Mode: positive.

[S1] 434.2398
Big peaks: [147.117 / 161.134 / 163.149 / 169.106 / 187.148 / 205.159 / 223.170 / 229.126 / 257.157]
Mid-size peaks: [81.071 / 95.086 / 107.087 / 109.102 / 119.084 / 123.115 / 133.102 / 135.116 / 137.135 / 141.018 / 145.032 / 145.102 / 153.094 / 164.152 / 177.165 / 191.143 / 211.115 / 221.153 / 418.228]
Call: Tentative composition C20H36NO9+. Confidence 0.64. Retention time: 4.5 min.
Peaks: 81.071 C6H9+; 95.086 C7H11+; 109.102 C8H13+; 133.102 C10H13+; 141.018 C6H5O4+; 145.102 C11H13+; 147.117 C11H15+; 161.134 C12H17+; 163.149 C12H19+; 177.165 C13H21+; 187.148 C14H19+; 205.159 C14H21O+; 223.170 C14H23O2+

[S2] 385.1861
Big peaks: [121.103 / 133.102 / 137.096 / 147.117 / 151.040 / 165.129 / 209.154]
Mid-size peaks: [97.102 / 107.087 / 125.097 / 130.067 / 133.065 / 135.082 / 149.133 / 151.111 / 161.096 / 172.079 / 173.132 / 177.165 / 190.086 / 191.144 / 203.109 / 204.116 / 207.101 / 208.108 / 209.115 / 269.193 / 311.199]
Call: Tentative composition C19H29O8+. Confidence 0.58. Retention time: 3.5 min.
Peaks: 97.102 C7H13+; 107.087 C8H11+; 125.097 C8H13O+; 133.065 C9H9O+; 133.102 C10H13+; 135.082 C9H11O+; 137.096 C9H13O+; 147.117 C11H15+; 149.133 C11H17+; 151.040 C8H7O3+; 161.096 C11H13O+; 165.129 C11H17O+; 177.165 C13H21+; 191.144 C13H19O+; 204.116 C13H16O2+•; 209.154 C13H21O2+

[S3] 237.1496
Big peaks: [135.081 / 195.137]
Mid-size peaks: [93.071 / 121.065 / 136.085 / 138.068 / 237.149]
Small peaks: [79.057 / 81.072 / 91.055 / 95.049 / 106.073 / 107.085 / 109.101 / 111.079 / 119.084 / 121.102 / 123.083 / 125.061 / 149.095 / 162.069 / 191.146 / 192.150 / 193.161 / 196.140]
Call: Tentative composition C14H21O3+. This spectrum alone may not be enough to confirm it. Confidence 0.60. Retention time: 4.6 min.
Peaks: 91.055 C7H7+; 93.071 C7H9+; 95.049 C6H7O+; 107.085 C8H11+; 121.065 C8H9O+; 121.102 C9H13+; 125.061 C7H9O2+; 135.081 C9H11O+; 138.068 C8H10O2+•; 237.149 C14H21O3+ precursor

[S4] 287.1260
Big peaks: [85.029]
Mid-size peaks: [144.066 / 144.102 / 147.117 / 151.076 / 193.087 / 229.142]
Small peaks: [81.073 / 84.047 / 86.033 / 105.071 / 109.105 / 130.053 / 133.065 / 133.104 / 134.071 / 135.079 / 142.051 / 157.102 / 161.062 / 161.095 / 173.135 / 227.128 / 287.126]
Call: Tentative composition C15H20NaO4+. Confidence 0.55. Retention time: 4.0 min.
Peaks: 85.029 C4H5O2+; 105.071 C8H9+; 133.065 C9H9O+; 135.079 C7H12NaO+; 147.117 C11H15+; 151.076 C9H11O2+; 157.102 C12H13+; 161.095 C9H14NaO+; 193.087 C11H13O3+ (loss of C4H7NaO); 287.126 C15H20NaO4+ precursor

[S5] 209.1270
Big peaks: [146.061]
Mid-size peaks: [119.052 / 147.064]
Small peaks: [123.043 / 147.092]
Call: Tentative composition C11H17N2O2+. Confidence 0.83. Retention time: 1.6 min.
Peaks: 146.061 C9H8NO+ (loss of C2H9NO); 147.092 C9H11N2+ (loss of C2H6O2)

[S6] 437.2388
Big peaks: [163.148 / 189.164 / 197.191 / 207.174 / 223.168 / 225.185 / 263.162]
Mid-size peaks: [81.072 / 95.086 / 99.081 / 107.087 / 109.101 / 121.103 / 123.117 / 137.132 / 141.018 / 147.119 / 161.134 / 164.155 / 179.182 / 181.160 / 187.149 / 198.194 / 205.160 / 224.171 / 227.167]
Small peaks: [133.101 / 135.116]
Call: C20H37O10+; most likely C20H36O10 as [M+H]+. No structure assigned. Confidence 0.92. Retention time: 4.5 min.
Peaks: 95.086 C7H11+; 99.081 C6H11O+; 109.101 C8H13+; 121.103 C9H13+; 123.117 C9H15+; 133.101 C10H13+; 141.018 C6H5O4+; 161.134 C12H17+; 163.148 C12H19+; 181.160 C12H21O+; 187.149 C14H19+; 189.164 C14H21+; 197.191 C13H25O+; 205.160 C14H21O+; 225.185 C14H25O2+

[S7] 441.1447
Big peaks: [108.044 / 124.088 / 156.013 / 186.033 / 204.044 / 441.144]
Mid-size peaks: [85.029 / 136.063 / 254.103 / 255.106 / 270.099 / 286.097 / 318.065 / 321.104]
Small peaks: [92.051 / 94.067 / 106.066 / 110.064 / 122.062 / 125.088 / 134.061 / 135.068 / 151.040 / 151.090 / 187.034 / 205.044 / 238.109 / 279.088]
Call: Likely Cc1cc(C)nc(NS(=O)(=O)c2ccc(NC3OC(CO)C(O)C(O)C3O)cc2)n1 (C18H24N4O7S, [M+H]+). Confidence 0.74. Retention time: 1.2 min.
Peaks: 85.029 C4H5O2+; 92.051 C6H6N+; 106.066 C7H8N+; 108.044 C6H6NO+; 124.088 C6H10N3+ from *Nc1nc(C)cc(C)n1; 134.061 C8H8NO+; 135.068 C6H7N4+; 151.040 C8H7O3+; 156.013 C6H6NO2S+; 186.033 C6H8N3O2S+ from *S(=O)(=O)Nc1nc(C)cc(C)n1; 187.034 C10H7N2S+; 204.044 C6H10N3O3S+; 205.044 C10H9N2OS+; 238.109 C12H16NO4+; 254.103 C12H16NO5+ from *c1ccc(NC2OC(CO)C(O)C(O)C2O)cc1; 255.106 C13H19O3S+; 270.099 C12H16NO6+; 286.097 C9H20NO7S+; 318.065 C12H16NO7S+ from *S(=O)(=O)c1ccc(NC2OC(CO)C(O)C(O)C2O)cc1; 441.144 C18H25N4O7S+ precursor
Chance of each structure for C18H24N4O7S [M+H]+: Cc1cc(C)nc(NS(=O)(=O)c2ccc(NC3OC(CO)C(O)C(O)C3O)cc2)n1: 0.74; not listed: 0.26

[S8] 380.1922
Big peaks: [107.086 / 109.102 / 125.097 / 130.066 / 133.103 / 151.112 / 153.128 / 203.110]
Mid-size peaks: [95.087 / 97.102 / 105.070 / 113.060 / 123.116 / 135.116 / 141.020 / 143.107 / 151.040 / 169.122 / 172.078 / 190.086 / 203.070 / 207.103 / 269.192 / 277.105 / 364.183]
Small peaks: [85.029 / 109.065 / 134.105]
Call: Composition C16H30NO9+; not identified further. This scan alone may not settle the call. Confidence 0.94. Retention time: 3.5 min.
Peaks: 85.029 C4H5O2+; 97.102 C7H13+; 105.070 C8H9+; 107.086 C8H11+; 109.065 C7H9O+; 109.102 C8H13+; 113.060 C6H9O2+; 125.097 C8H13O+; 133.103 C10H13+; 143.107 C8H15O2+; 151.040 C8H7O3+; 151.112 C10H15O+; 153.128 C10H17O+; 169.122 C10H17O2+; 207.103 C12H15O3+

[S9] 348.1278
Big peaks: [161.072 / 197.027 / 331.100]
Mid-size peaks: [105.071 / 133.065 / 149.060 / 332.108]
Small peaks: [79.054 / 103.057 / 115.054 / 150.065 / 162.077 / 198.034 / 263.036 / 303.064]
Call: Tentative composition C18H22NO4S+. Retention time: 5.3 min.

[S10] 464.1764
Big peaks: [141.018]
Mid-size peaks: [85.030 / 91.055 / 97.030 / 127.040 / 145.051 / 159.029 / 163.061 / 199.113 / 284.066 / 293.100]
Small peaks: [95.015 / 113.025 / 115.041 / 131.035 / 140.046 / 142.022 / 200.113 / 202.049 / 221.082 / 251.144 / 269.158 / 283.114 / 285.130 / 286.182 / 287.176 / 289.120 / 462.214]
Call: C19H30NO12+; most likely C19H26O12 as [M+NH4]+. No structure assigned. Class: Organooxygen compounds. Confidence 0.76. Retention time: 1.7 min.
Peaks: 91.055 C7H7+; 113.025 C5H5O3+; 115.041 C5H7O3+; 127.040 C6H7O3+; 131.035 C5H7O4+; 141.018 C6H5O4+; 145.051 C6H9O4+; 159.029 C6H7O5+; 163.061 C6H11O5+; 199.113 C14H15O+; 221.082 C12H13O4+; 251.144 C18H19O+

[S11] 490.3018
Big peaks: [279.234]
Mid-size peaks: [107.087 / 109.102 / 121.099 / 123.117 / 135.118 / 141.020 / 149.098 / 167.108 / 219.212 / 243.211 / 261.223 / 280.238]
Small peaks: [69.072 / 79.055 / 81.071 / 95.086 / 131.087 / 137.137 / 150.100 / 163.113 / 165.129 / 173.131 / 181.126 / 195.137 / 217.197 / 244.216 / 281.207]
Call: Tentative composition C28H44NO4S+. This scan alone may not settle the call. Confidence 0.54. Retention time: 5.4 min.
Peaks: 79.055 C6H7+; 81.071 C6H9+; 95.086 C7H11+; 109.102 C8H13+; 123.117 C9H15+; 135.118 C10H15+; 141.020 C6H5O4+; 163.113 C11H15O+; 165.129 C11H17O+; 167.108 C10H15O2+; 219.212 C16H27+; 243.211 C18H27+; 261.223 C18H29O+; 279.234 C18H31O2+

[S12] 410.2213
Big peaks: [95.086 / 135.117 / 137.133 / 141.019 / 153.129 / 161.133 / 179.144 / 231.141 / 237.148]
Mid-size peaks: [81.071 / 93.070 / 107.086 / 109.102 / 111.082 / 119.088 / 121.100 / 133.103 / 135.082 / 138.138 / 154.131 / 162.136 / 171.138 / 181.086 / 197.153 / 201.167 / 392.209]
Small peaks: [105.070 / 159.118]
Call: Small ions: 161.133 C12H17+, 159.118 C12H15+, 153.129 C10H17O+, 137.133 C10H17+, 135.117 C10H15+, 109.102 C8H13+, 107.086 C8H11+, 105.070 C8H9+, 95.086 C7H11+, 93.070 C7H9+. No confident formula. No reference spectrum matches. Retention time: 4.3 min.

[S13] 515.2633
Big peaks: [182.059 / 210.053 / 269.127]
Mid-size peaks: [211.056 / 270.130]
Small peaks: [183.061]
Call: Tentative composition C28H36N4NaO4+. Confidence 0.53. Retention time: 1.5 min.
Peaks: 182.059 C10H9NNaO+; 210.053 C11H9NNaO2+

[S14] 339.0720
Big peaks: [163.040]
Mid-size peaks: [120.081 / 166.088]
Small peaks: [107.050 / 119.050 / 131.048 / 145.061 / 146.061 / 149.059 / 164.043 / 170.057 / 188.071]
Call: Neutral losses: C6H8O6 to 163.040. Small ions: 120.081 C8H10N+. Often a marker: 120.081 (phenylalanine immonium); isomers are possible. No confident formula. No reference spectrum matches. Retention time: 1.3 min.

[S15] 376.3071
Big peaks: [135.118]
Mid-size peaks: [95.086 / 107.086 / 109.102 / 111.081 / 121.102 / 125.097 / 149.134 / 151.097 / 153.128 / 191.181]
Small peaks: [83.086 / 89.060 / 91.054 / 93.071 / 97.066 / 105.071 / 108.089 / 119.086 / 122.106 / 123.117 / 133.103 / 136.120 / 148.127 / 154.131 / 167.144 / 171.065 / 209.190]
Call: C20H42NO5+; most likely C20H38O5 as [M+NH4]+. No structure assigned. Confidence 0.88. Retention time: 5.9 min.
Peaks: 83.086 C6H11+; 93.071 C7H9+; 95.086 C7H11+; 97.066 C6H9O+; 105.071 C8H9+; 107.086 C8H11+; 109.102 C8H13+; 111.081 C7H11O+; 119.086 C9H11+; 121.102 C9H13+; 125.097 C8H13O+; 135.118 C10H15+; 149.134 C11H17+; 151.097 C6H15O4+; 153.128 C10H17O+; 191.181 C14H23+

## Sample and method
Organism: Homo sapiens
Acquired on: maXis
Clinical group: pregnant
Method: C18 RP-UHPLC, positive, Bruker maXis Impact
Material: urine
Treatment: before probiotic supplement
Project: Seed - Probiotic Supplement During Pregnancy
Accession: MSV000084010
